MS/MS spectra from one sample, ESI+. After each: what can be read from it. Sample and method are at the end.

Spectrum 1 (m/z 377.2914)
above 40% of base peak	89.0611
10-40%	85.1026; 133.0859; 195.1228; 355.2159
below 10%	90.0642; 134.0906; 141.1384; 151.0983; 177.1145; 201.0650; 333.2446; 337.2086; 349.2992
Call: Ion C20H41O6+, likely [M+H]+ of C20H40O6; structure open. A better scan would help confirm this. tR 441 s.

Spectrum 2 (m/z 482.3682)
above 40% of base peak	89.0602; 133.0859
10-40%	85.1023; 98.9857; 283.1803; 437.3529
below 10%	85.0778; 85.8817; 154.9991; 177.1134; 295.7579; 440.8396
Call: Main product ions: 437.3529 C23H49O7+, 133.0859 C6H13O3+, 89.0602 C4H9O2+. Ion C24H52NO8+, likely [M+NH4]+ of C24H48O8; structure open. Class: Carboxylic acids and derivatives. tR 588 s.

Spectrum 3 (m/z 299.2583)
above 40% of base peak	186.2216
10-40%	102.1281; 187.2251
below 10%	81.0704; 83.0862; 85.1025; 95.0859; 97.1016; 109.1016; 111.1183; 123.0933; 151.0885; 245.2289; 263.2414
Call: Best ion formula, uncertain: C18H35O3+. Another ion of the same compound would help confirm this. tR 506 s.

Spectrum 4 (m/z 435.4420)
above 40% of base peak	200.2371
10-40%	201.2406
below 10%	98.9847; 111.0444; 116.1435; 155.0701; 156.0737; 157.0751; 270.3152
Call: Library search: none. Candidate ion formulas, none certain: C27H55N4+ 0.08. tR 535 s.

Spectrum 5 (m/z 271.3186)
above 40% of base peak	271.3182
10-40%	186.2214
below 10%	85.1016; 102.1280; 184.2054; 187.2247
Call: Ion formula C18H40N+; adduct and structure open. Class: Organonitrogen compounds. What was isolated is the M+1 isotope of that ion. tR 532 s.

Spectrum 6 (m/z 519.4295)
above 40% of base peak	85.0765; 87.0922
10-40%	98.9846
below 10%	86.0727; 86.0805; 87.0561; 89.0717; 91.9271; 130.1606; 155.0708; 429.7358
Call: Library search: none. No formula scored well. Small ions: 87.0922 C4H11N2+, 85.0765 C4H9N2+. tR 584 s.

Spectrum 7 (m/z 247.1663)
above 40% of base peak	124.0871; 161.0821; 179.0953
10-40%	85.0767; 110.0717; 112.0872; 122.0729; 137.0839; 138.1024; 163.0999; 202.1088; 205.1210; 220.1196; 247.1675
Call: Best ion formula, uncertain: C12H19N6+. A better scan would help confirm this. tR 585 s.

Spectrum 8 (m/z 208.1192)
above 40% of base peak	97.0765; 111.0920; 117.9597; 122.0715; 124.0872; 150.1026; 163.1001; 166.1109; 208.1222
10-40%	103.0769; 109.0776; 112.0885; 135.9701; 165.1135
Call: Best ion formula, uncertain: C9H14N5O+. Another ion of the same compound would help confirm this. tR 554 s.

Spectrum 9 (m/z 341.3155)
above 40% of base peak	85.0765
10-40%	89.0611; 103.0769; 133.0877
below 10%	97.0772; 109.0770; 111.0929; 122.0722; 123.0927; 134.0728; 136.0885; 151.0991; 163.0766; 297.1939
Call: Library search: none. No formula scored well. Small ions: 89.0611 C4H9O2+, 85.0765 C4H9N2+. Often a marker: 89.0611 (polyethylene glycol unit); isomers are possible. tR 582 s.

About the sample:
Organism or sample type: Homo sapiens
Instrument: Q Exactive
Study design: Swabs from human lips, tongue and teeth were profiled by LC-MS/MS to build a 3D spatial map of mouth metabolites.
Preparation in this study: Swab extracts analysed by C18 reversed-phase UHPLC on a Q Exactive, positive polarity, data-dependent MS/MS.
Method: C18 RP-UHPLC, Q Exactive, positive mode
Material: mouth swab
Project: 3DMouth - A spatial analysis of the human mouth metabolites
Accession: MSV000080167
